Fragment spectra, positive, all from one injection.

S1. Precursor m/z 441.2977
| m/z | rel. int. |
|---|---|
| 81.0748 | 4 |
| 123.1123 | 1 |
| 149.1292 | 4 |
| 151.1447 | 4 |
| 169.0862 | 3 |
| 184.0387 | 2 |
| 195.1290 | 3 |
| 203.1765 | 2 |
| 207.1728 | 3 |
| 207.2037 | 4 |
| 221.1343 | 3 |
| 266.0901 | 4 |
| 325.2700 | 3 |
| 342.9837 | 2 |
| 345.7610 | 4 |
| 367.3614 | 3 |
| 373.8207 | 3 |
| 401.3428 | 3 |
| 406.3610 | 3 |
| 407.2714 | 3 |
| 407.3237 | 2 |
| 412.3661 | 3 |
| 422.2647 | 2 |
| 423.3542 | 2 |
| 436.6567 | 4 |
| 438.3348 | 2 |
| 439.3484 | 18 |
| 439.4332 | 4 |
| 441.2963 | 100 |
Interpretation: Tentative composition C26H42NaO4+. This ion alone may not settle the call. Retention 8.5 min.

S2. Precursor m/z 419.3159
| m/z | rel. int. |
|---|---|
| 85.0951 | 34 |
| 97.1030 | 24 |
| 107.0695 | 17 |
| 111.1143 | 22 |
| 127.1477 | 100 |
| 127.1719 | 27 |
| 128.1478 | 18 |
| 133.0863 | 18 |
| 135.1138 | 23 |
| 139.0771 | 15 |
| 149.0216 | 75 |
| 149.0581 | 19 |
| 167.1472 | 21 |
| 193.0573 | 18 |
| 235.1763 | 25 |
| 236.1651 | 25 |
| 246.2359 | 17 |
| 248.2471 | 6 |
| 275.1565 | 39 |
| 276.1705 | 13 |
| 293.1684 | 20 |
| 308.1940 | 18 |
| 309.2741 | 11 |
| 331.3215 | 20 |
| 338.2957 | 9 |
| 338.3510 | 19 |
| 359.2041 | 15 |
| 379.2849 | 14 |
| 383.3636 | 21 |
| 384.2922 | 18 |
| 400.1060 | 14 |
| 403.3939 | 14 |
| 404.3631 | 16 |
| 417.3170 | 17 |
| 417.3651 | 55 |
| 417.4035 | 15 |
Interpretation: The ion is C26H43O4+. Much of the strong signal is not assigned to this ion. Retention 8.5 min.

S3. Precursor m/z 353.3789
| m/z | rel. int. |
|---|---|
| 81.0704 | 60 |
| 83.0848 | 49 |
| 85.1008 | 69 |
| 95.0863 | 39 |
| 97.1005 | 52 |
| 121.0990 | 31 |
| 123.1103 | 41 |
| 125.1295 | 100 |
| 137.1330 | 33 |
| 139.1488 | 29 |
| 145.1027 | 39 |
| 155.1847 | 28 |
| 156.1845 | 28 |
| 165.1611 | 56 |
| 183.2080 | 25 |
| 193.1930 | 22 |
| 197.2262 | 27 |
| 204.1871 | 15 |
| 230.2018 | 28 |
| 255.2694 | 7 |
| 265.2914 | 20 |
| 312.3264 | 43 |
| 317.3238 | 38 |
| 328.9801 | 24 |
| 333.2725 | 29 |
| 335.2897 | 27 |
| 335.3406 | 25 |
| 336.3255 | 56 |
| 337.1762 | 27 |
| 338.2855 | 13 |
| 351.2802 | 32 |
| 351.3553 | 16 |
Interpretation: Tentative composition C24H49O+. This scan alone may not settle the call. Much of the strong signal is not assigned to this ion. Retention 8.5 min.

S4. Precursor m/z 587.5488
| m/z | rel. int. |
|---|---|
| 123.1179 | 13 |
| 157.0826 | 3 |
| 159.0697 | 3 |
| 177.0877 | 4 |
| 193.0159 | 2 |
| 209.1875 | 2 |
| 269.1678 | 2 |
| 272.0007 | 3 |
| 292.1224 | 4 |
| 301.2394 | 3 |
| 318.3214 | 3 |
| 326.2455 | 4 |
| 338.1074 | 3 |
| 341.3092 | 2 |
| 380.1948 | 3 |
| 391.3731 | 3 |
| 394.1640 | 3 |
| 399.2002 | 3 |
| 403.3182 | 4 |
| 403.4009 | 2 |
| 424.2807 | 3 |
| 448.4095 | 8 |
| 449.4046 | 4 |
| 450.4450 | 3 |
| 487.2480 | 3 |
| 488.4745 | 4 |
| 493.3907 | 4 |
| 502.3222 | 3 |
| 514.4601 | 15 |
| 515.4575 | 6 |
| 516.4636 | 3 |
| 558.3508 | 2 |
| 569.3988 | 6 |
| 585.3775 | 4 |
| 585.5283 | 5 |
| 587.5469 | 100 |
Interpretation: The ion is C36H72N2NaO2+. This ion alone may not settle the call. Retention 8.5 min.

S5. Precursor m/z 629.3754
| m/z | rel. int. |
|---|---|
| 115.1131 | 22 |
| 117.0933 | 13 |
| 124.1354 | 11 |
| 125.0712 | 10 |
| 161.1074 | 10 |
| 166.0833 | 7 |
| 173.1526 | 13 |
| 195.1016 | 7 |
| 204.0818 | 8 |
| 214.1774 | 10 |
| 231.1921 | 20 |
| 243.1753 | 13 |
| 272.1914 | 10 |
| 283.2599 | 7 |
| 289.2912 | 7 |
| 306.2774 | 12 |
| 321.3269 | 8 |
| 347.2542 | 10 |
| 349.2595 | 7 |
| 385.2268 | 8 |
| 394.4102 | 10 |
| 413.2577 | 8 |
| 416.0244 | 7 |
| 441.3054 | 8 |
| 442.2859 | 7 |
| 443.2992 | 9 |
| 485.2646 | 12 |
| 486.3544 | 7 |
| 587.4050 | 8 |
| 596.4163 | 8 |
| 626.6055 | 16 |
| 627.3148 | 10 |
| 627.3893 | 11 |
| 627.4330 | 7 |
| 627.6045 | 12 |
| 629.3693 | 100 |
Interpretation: Tentative composition C38H55NaO4P+. This ion alone may not settle the call. Retention 8.6 min.

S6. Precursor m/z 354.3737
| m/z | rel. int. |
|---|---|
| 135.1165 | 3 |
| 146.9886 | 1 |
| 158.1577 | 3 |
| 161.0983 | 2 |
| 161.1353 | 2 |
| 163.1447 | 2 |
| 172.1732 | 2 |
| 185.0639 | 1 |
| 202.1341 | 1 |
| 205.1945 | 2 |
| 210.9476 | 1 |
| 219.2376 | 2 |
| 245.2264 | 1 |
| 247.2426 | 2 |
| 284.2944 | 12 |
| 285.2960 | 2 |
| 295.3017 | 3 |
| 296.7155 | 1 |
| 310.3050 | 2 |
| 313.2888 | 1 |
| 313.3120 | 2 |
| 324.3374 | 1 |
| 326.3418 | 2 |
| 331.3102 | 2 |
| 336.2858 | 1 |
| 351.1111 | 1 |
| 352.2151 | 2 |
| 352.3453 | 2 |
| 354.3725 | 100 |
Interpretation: Likely amylamine-C18:0, CCCCCCCCCCCCCCCCCC(=O)NCCCCC or a close isomer (C23H47NO, [M+H]+). Retention 8.6 min.

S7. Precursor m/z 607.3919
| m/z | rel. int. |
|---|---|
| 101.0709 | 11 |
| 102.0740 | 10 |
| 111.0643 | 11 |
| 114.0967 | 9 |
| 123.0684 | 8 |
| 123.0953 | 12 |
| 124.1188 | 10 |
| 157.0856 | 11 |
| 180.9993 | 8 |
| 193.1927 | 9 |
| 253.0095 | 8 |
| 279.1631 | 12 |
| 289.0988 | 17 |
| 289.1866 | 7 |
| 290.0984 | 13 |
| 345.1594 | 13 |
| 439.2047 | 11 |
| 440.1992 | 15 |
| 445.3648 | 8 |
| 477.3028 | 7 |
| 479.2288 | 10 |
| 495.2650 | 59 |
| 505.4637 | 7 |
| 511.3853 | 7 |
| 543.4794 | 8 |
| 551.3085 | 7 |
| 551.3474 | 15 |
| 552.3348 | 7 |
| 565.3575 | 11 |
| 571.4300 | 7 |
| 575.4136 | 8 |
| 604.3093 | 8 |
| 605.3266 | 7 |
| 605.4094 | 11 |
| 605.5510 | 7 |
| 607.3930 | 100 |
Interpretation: Tentative composition C38H56O4P+. This scan alone may not settle the call. Retention 8.6 min.

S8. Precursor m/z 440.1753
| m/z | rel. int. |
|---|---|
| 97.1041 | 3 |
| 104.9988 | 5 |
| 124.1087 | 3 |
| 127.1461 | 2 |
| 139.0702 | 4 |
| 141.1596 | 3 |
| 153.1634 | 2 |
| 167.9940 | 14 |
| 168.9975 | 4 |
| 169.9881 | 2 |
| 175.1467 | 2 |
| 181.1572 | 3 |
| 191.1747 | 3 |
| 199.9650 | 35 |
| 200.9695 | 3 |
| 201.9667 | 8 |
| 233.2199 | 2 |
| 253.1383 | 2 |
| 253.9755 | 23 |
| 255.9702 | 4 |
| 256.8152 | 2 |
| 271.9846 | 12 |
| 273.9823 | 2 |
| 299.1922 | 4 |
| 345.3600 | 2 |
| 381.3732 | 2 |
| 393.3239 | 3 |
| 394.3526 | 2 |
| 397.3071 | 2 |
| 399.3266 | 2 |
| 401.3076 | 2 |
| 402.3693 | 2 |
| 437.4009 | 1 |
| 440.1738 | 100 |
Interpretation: The ion is C22H34NO2S3+. This scan alone may not settle the call. Retention 8.6 min.

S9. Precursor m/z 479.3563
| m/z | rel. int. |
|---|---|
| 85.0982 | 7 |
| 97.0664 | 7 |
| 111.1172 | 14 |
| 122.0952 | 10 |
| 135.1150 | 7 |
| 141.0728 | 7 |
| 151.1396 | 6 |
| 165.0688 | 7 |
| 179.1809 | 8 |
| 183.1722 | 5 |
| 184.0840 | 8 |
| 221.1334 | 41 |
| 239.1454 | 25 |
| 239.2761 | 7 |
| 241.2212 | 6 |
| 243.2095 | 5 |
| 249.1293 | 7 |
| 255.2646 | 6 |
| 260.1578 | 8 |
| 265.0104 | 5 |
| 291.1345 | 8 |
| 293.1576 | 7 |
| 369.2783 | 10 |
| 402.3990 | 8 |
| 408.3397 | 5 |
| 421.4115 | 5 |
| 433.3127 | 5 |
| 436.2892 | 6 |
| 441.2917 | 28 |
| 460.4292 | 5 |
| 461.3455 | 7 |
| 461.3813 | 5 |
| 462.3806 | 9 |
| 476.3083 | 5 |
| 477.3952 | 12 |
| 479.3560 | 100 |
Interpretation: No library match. No formula scored well. Losses from the precursor: H2O to 461.3455, C2H6O to 433.3127. Fragments with one fitting formula: 111.1172 C8H15+. Retention 8.6 min.

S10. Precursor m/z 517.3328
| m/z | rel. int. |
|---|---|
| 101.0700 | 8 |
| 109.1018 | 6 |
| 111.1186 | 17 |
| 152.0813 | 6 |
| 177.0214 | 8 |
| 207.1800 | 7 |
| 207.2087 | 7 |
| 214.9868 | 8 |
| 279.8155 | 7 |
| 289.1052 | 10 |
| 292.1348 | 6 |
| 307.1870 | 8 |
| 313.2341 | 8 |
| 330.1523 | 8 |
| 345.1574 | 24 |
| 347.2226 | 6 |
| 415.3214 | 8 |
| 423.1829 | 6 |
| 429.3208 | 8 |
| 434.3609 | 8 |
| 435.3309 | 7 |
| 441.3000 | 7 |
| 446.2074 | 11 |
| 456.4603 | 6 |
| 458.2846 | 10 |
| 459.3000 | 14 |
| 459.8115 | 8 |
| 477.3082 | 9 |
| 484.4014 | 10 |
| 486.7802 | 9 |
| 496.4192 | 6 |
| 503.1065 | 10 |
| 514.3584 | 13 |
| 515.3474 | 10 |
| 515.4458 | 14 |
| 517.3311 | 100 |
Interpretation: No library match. No formula scored well. Fragments with one fitting formula: 152.0813 C7H10N3O+, 109.1018 C8H13+, 101.0700 C4H9N2O+. Retention 8.6 min.

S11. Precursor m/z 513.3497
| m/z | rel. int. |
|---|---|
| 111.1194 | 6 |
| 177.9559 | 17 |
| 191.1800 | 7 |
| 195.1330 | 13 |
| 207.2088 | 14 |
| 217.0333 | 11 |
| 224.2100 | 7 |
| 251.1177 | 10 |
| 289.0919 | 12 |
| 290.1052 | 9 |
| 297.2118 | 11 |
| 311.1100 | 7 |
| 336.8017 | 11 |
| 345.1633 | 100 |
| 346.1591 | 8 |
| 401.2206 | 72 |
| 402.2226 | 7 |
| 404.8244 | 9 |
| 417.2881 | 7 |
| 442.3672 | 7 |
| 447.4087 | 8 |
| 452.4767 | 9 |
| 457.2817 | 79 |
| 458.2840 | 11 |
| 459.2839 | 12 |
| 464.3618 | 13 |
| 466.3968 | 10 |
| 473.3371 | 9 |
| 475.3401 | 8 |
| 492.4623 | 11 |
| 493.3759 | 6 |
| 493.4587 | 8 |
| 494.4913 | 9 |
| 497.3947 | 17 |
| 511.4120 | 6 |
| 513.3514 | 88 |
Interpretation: Tentative composition C32H50O3P+. Retention 8.6 min.

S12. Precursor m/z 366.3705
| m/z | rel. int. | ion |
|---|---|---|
| 284.2940 | 51 | C18H38NO+ (C6H10 lost) |
| 285.2979 | 14 |  |
| 325.3132 | 2 |  |
| 366.3716 | 100 | C24H48NO+ precursor |
Interpretation: Likely N-cyclohexyloctadecanamide, CCCCCCCCCCCCCCCCCC(=O)NC1CCCCC1 or a close isomer (C24H47NO, [M+H]+). This scan alone may not settle the call. Estimated probability 0.71. Retention 8.6 min.
Chance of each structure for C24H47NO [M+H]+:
0.71 N-cyclohexyloctadecanamide, CCCCCCCCCCCCCCCCCC(=O)NC1CCCCC1
0.29 other

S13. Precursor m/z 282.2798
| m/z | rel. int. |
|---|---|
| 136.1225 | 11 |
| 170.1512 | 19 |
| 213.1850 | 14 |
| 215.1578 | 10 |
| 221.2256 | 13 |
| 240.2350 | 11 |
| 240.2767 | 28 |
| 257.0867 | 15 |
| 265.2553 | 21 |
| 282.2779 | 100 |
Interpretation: Tentative composition C18H36NO+. Retention 8.6 min.

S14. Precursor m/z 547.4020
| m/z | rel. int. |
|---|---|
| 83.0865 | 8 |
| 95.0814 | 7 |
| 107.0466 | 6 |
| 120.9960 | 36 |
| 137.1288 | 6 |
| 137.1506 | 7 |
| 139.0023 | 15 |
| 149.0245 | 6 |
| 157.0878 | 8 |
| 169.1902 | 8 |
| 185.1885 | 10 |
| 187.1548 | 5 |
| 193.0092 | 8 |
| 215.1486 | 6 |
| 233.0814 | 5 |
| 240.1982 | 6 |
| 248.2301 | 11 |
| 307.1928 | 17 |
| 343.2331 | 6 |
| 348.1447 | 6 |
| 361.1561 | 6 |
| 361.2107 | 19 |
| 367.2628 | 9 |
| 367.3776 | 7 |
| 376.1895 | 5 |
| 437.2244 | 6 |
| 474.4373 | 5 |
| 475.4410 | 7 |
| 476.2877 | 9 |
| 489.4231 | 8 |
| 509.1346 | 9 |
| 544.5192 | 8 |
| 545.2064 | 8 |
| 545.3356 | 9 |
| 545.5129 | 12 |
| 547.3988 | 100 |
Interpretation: Tentative composition C30H59O6S+. Retention 8.6 min.

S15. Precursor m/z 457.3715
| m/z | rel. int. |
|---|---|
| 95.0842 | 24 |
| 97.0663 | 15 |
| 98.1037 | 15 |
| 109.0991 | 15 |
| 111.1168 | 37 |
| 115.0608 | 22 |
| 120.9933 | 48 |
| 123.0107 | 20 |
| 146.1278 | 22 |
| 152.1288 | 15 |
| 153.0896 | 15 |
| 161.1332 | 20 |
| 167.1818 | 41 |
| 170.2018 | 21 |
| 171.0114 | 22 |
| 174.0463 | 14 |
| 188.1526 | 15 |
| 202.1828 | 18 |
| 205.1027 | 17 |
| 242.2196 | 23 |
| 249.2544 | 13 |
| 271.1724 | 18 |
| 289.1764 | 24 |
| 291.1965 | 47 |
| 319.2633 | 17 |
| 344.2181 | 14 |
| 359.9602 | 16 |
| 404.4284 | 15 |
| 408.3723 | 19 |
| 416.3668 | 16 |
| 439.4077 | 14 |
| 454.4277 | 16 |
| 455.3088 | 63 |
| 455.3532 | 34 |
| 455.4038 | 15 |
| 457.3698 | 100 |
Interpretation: Tentative composition C30H49O3+. This scan alone may not settle the call. Retention 8.6 min.

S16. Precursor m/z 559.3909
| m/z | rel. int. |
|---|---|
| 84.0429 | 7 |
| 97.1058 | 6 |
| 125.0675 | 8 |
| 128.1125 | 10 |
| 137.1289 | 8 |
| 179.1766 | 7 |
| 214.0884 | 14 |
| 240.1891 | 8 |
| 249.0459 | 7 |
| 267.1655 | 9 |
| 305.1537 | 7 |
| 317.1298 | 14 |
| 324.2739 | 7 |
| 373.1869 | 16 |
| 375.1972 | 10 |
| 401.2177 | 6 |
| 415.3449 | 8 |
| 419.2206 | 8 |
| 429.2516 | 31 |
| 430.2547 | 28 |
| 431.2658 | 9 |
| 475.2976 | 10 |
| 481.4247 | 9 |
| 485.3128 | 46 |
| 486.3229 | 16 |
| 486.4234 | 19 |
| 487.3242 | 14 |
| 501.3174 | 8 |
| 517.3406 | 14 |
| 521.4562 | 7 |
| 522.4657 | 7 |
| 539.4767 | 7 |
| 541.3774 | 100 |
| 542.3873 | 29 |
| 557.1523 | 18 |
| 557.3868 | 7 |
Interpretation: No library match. Formula candidates: C36H51N2O3+ (57% of fragment height). Assuming C36H51N2O3+: assigned ions: 541.3774 C36H49N2O2+, 517.3406 C33H45N2O3+, 485.3128 C32H41N2O2+, 475.2976 C30H39N2O3+, 429.2516 C28H33N2O2+, 375.1972 C25H27O3+, 317.1298 C20H17N2O2+, 305.1537 C21H21O2+. Losses from the precursor: H2O to 541.3774, C3H6 to 517.3406. Retention 8.6 min.

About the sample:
Source: Homo sapiens
Instrument: maXis
Run details: clinical group: healthy, caries free; extract: methanol-water (4:1); dentition stage: Mixed; material: saliva; method: C18 reverse phase, ESI positive, maXis
Project: Children Saliva
